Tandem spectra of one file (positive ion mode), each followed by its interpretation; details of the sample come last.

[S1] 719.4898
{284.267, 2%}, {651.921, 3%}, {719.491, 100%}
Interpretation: Composition C36H72NaO12+; not identified further. Another ion of the same compound would help confirm this. RT = 583 s

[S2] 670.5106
{133.088, 5%} "C6H13O3+", {283.263, 100%} "C18H35O2+", {284.265, 22%}
Interpretation: Likely CCCCCCCCCCCCCCCC(=O)OCCOCCOCCOCCOCCOCCOCCOCCOCCO or a close isomer (C34H68O11, [M+NH4]+). Class: Fatty Acyls. (p = 0.71). RT = 585 s.
Structure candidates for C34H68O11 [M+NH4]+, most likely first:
  CCCCCCCCCCCCCCCC(=O)OCCOCCOCCOCCOCCOCCOCCOCCOCCO: 71%
  something else: 29%

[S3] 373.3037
{254.246, 12%} "C16H32NO+ (loss of C4H9NO3)", {268.262, 100%} "C17H34NO+ (loss of C3H7NO3)", {269.266, 25%}
Interpretation: Tentative composition C20H41N2O4+. This scan alone may not settle the call. (p = 0.72). RT = 400 s.
Structure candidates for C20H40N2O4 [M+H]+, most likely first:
  CCCCCCCCCCCCCC(=O)NCCN(CCO)CC(=O)O: 24%
  something else: 76%

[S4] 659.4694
{144.076, 3%}, {313.298, 2%}, {375.195, 2%} "C16H32NaO8+", {659.469, 100%} "C34H68NaO10+ precursor"
Interpretation: C34H68NaO10+; most likely C34H68O10 as [M+Na]+. No structure assigned. This scan alone may not settle the call. (p = 0.80). RT = 636 s.
Structure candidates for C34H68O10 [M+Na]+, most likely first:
  CCCCCCCCCCCCCCCCCC(=O)OCCOCCOCCOCCOCCOCCOCCOCCO: 35%
  CC(C)CCCCCCCCCCCCCCC(=O)OCCOCCOCCOCCOCCOCCOCCOCCO: 8%
  something else: 57%

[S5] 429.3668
{309.279, 25%} "C20H37O2+ (loss of C4H12N2O2)", {310.310, 100%} "C20H40NO+ (loss of C4H9NO3)", {311.312, 24%}, {312.315, 5%}
Interpretation: Likely CCCCCCCCCCCCCCCCCC(=O)NCCN(CCO)CC(=O)O or a close isomer (C24H48N2O4, [M+H]+). Class: Carboxylic acids and derivatives. (p = 0.75). RT = 486 s.
Structure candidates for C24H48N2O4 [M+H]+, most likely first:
  CCCCCCCCCCCCCCCCCC(=O)NCCN(CCO)CC(=O)O: 75%
  something else: 25%

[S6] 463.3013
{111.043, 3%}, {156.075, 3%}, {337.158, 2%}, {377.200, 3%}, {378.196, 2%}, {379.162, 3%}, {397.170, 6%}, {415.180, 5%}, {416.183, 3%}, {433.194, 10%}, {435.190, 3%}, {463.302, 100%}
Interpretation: Tentative composition C25H44NaO6+. Another ion of the same compound would help confirm this. RT = 493 s

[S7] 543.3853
{287.150, 5%} "C14H23O6+", {540.844, 5%}, {543.385, 100%} "C28H56NaO8+ precursor"
Interpretation: [M+Na]+ of C28H56O8; a weak lead is CCCCCCCCCCCCCCCC(=O)OCCOCCOCCOCCOCCOCCO or something close to it. Class: Fatty Acyls. Another ion of the same compound would help confirm this. (p = 0.67). RT = 594 s

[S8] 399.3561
{142.937, 5%}, {282.279, 4%} "C18H36NO+ (loss of C5H11NO2)", {296.293, 100%} "C19H38NO+ (loss of C4H9NO2)", {297.296, 28%}, {298.299, 4%}
Interpretation: Likely pendecamaine, CCCCCCCCCCCCCCCC(=O)NCCC[N+](C)(C)CC(=O)[O-] or a close isomer (C23H46N2O3, [M+H]+). Class: Carboxylic acids and derivatives. (p = 0.80). RT = 450 s.
Structure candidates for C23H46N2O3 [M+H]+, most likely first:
  pendecamaine, CCCCCCCCCCCCCCCC(=O)NCCC[N+](C)(C)CC(=O)[O-]: 80%
  something else: 20%

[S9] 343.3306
{255.230, 13%} "C16H31O2+ (loss of C4H12N2)", {282.278, 100%} "C18H36NO+ (loss of C2H7NO)", {283.281, 17%}, {326.305, 10%} "C20H40NO2+ (loss of NH3)", {327.305, 6%}, {343.329, 5%} "C20H43N2O2+ precursor"
Interpretation: C20H43N2O2+; most likely C20H42N2O2 as [M+H]+. No structure assigned. (p = 0.99). RT = 438 s.
Structure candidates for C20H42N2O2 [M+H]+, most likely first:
  N-[2-(2-hydroxyethylamino)ethyl]hexadecanamide, CCCCCCCCCCCCCCCC(=O)NCCNCCO: 30%
  CCCCCCCCCCCCCCCC(=O)N(CCN)CCO (in silico): 9%
  something else: 61%

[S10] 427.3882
{303.175, 5%}, {324.325, 100%} "C21H42NO+ (loss of C4H9NO2)", {325.328, 24%}
Interpretation: [M+H]+ of C25H50N2O3; a weak lead is carboxymethyl-dimethyl-[3-(octadecanoylamino)propyl]azanium, CCCCCCCCCCCCCCCCCC(=O)NCCC[N+](C)(C)CC(=O)[O-] or something close to it. (p = 0.52). RT = 502 s.
Structure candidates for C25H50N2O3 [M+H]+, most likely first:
  carboxymethyl-dimethyl-[3-(octadecanoylamino)propyl]azanium, CCCCCCCCCCCCCCCCCC(=O)NCCC[N+](C)(C)CC(=O)[O-]: 52%
  CC(C)CCCCCCCCCCCCCCC(=O)NCCC[N+](C)(C)CC(=O)[O-]: 7%
  something else: 41%

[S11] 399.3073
{311.293, 11%} "C20H39O2+ (loss of CH5NaO3)", {312.296, 3%}, {399.307, 100%} "C21H44NaO5+ precursor"
Interpretation: [M+Na]+ of C21H44O5; a weak lead is 2-[2-[2-(2-tridecan-7-yloxyethoxy)ethoxy]ethoxy]ethanol, CCCCCCC(CCCCCC)OCCOCCOCCOCCO or something close to it. Class: Organooxygen compounds. Another ion of the same compound would help confirm this. (p = 0.51). RT = 536 s

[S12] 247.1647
{107.060, 11%} "C6H7N2+ (loss of C6H12N4)", {124.086, 100%} "C6H10N3+ (loss of C6H9N3)", {125.089, 9%}, {148.086, 37%} "C8H10N3+ (loss of C4H9N3)", {149.088, 5%}, {165.112, 16%} "C8H13N4+ (loss of C4H6N2)", {189.112, 7%} "C10H13N4+ (loss of C2H6N2)"
Interpretation: Tentative composition C12H19N6+. (p = 0.74). RT = 852 s

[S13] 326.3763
{186.220, 29%} "C12H28N+ (loss of C10H20)", {187.224, 6%}, {326.375, 100%} "C22H48N+ precursor"
Interpretation: [M]+ of C22H48N: Didecyl-dimethylammonium, CCCCCCCCCC[N+](C)(C)CCCCCCCCCC, or an isomer much like it. Class: Organonitrogen compounds. (p = 0.96). RT = 515 s.
Structure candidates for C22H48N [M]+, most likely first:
  Didecyl-dimethylammonium, CCCCCCCCCC[N+](C)(C)CCCCCCCCCC: 96%
  something else: 4%

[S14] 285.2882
{183.173, 12%} "C12H23O+ (loss of C5H14N2)", {240.230, 100%} "C15H30NO+ (loss of C2H7N)", {241.233, 19%}
Interpretation: Likely N-[3-(Dimethylamino)propyl]dodecanamide, CCCCCCCCCCCC(=O)NCCCN(C)C or a close isomer (C17H36N2O, [M+H]+). Class: Fatty Acyls. (p = 0.90). RT = 358 s.
Structure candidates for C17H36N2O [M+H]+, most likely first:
  N-[3-(Dimethylamino)propyl]dodecanamide, CCCCCCCCCCCC(=O)NCCCN(C)C: 90%
  something else: 10%

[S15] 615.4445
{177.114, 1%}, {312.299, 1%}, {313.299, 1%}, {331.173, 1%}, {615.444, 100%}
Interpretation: C32H64NaO9+; most likely C32H64O9 as [M+Na]+. No structure assigned. Another ion of the same compound would help confirm this. (p = 0.79). RT = 640 s

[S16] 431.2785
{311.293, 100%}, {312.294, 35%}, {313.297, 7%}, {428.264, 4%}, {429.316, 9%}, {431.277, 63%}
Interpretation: Composition C26H39O5+; not identified further. This scan alone may not settle the call. RT = 522 s

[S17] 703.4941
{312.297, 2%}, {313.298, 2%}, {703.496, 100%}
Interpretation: Composition C36H72NaO11+; not identified further. Another ion of the same compound would help confirm this. RT = 635 s

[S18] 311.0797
{92.051, 6%}, {108.045, 34%} "C6H6NO+", {127.049, 6%} "C5H7N2O2+ (loss of C7H8N2O2S)", {141.053, 10%}, {154.060, 10%} "C6H8N3O2+ (piece *Nc1cc(OC)nc(OC)n1)", {155.068, 6%}, {156.011, 36%} "C6H6NO2S+ (piece *S(=O)(=O)c1ccc(N)cc1)", {156.076, 100%} "C6H10N3O2+ (piece *Nc1cc(OC)nc(OC)n1)", {157.079, 8%}, {173.057, 9%}, {218.021, 14%}, {230.080, 6%}, {245.100, 15%}, {311.078, 20%} "C12H15N4O4S+ precursor"
Interpretation: [M+H]+ of C12H14N4O4S, probably Sulfadimethoxine, COc1cc(NS(=O)(=O)c2ccc(N)cc2)nc(OC)n1. (p = 0.78). RT = 259 s.
Structure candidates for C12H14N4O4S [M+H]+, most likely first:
  Sulfadimethoxine, COc1cc(NS(=O)(=O)c2ccc(N)cc2)nc(OC)n1: 78%
  sulphamoprine, COc1cc(OC)nc(NS(=O)(=O)c2ccc(N)cc2)n1: 9%
  Sulfadoxine, COc1ncnc(NS(=O)(=O)c2ccc(N)cc2)c1OC: 5%
  something else: 8%

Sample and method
Species named by the depositors: Homo sapiens
Instrument: maXis
Preparation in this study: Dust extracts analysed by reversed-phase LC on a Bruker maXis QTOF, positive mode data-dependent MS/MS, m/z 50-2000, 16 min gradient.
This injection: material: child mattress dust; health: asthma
Dataset: Mattress Dust
